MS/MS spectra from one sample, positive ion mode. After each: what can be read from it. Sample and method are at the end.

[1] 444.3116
peakList = {67.0552: (42, "C5H7+"), 81.0706: (80, "C6H9+"), 95.0861: (98, "C7H11+"), 109.1015: (55, "C8H13+"), 119.0497: (84, "C8H7O+"), 121.1018: 34, 123.0444: (75, "C7H7O2+"), 123.1178: 34, 136.0760: (1000, "C8H10NO+"), 147.0439: (62, "C9H7O2+"), 164.0835: 73, 165.0550: (728, "C9H9O3+"), 165.0913: (223, "C10H13O2+"), 166.0947: 40, 182.0816: (936, "C9H12NO3+"), 398.3064: 35, 426.3484: 74}
Best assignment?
Tentatively the lipid FA 18:2 amide of tyrosine (C27H41NO4, [M+H]+). (p = 0.59). Retention 5.9 min.

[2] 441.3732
peakList = {81.0705: (86, "C6H9+"), 95.0861: (273, "C7H11+"), 107.0861: (115, "C8H11+"), 109.1018: (119, "C8H13+"), 111.0813: (68, "C7H11O+"), 121.1017: (91, "C9H13+"), 123.1172: (69, "C9H15+"), 133.1018: (83, "C10H13+"), 135.1171: (145, "C10H15+"), 145.1015: (68, "C11H13+"), 149.1330: (70, "C11H17+"), 165.0914: (1000, "C10H13O2+"), 177.1643: (95, "C13H21+"), 187.0374: 78, 203.1799: (73, "C15H23+"), 205.1233: (72, "C13H17O2+"), 229.1948: 77, 423.3650: (66, "C30H47O+ loss of H2O")}
What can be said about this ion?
[M+H]+ of C30H48O2; best candidate, uncertain: Soyaspongenol C, CC1(C)C=CC2(C)CCC3(C)C(=CCC4C5(C)CCC(O)C(C)(CO)C5CCC43C)C2C1. (p = 0.58). Retention 6.0 min.
Possible structures for C30H48O2 [M+H]+ (probability): Soyaspongenol C, CC1(C)C=CC2(C)CCC3(C)C(=CCC4C5(C)CCC(O)C(C)(CO)C5CCC43C)C2C1 0.58; allobetulone, CC1(C)CCC23CCC4(C)C(CCC5C6(C)CCC(=O)C(C)(C)C6CCC54C)C2C1OC3 0.08; Karounidiol, CC1(CO)CCC2(C)CCC3(C)C4=CCC5C(C)(CCC(O)C5(C)C)C4=CCC3(C)C2C1 0.06; Mupinensisone, CC1(CO)CCC2(C)CCC3(C)C(=CCC4C5(C)CCC(=O)C(C)(C)C5CCC43C)C2C1 0.04; other 0.24

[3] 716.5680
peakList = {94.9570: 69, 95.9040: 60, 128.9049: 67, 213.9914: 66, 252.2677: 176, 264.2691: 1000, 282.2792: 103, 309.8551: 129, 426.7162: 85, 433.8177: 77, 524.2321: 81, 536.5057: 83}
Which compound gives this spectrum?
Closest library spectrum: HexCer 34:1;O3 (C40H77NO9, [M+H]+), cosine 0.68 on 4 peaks; too weak to name it. Candidate ion formulas, none certain: C40H78NO9+, score 0.15. Retention 7.6 min.

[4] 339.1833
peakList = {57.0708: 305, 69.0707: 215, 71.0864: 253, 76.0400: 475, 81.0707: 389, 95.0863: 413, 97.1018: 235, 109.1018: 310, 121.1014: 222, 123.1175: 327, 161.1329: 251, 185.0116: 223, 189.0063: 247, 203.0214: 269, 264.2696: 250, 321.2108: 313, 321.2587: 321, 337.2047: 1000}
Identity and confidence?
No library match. Formula: undetermined. Fragments with one fitting formula: 161.1329 C12H17+, 123.1175 C9H15+, 121.1014 C9H13+, 109.1018 C8H13+, 97.1018 C7H13+, 95.0863 C7H11+, 81.0707 C6H9+, 76.0400 C2H6NO2+, 71.0864 C5H11+, 69.0707 C5H9+. Retention 5.9 min.

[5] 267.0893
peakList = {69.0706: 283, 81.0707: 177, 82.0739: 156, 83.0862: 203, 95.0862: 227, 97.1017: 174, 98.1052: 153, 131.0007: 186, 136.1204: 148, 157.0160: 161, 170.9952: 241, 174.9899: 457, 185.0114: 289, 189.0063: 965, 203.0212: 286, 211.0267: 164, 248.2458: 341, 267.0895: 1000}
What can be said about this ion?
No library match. Formula: undetermined. Precursor loses C4H8 to 211.0267. Fragments with one fitting formula: 97.1017 C7H13+, 95.0862 C7H11+, 83.0862 C6H11+, 81.0707 C6H9+, 69.0706 C5H9+. Retention 6.5 min.

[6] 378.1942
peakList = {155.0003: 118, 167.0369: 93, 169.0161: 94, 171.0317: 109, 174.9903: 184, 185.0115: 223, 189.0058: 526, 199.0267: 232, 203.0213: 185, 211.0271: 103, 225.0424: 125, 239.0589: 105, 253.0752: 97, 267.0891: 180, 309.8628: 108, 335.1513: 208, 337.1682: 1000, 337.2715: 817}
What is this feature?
Reads as metal adduct ion. (p = 0.69). Retention 6.5 min.

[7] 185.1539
peakList = {55.0551: (169, "C4H7+ loss of C7H14O2"), 57.0706: (144, "C4H9+ loss of C7H12O2"), 69.0706: (523, "C5H9+ loss of C6H12O2"), 81.0708: (147, "C6H9+ loss of C5H12O2"), 83.0862: (526, "C6H11+ loss of C5H10O2"), 93.0706: (186, "C7H9+ loss of C4H12O2"), 95.0862: (170, "C7H11+ loss of C4H10O2"), 97.0654: (176, "C6H9O+ loss of C5H12O"), 107.0861: (200, "C8H11+ loss of C3H10O2"), 109.1018: (138, "C8H13+ loss of C3H8O2"), 111.0810: (147, "C7H11O+ loss of C4H10O"), 116.9725: 157, 117.9802: 181, 120.9653: 1000, 121.1017: (131, "C9H13+ loss of C2H8O2"), 143.9810: 438, 149.1328: (546, "C11H17+ loss of 2 H2O"), 167.1433: (227, "C11H19O+ loss of H2O")}
Which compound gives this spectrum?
The ion is C11H21O2+. (p = 1.00). Retention 6.9 min.

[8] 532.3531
peakList = {81.0353: 65, 92.9692: 63, 120.9665: 841, 164.0090: (1000, "C2H8NNaO4P+"), 164.1793: 63, 484.3187: 77}
What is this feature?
[M+Na]+ of C29H52NO4P; probably CC(C)CCCC(C)C1CCC2C3CC=C4CC(OP(=O)(O)OCCN)CCC4(C)C3CCC12C or a near isomer. Another ion of the same compound would help confirm this. (p = 0.77). Retention 6.2 min.

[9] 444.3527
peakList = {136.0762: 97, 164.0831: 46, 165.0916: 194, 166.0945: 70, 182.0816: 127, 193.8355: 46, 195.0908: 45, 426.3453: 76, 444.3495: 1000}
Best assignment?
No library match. Candidate ion formulas, none certain: C25H50NO3S+, score 0.12. Fragments with one fitting formula: 136.0762 C8H10NO+. Retention 6.0 min.

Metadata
Species: Homo sapiens
Instrument: Q Exactive
Method: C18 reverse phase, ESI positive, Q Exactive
Extract: methanol-water (1:1)
Clinical group: rheumatoid arthritis
Treatment: anti-inflammatory diet
Material: feces
Time: visit T2
Dataset: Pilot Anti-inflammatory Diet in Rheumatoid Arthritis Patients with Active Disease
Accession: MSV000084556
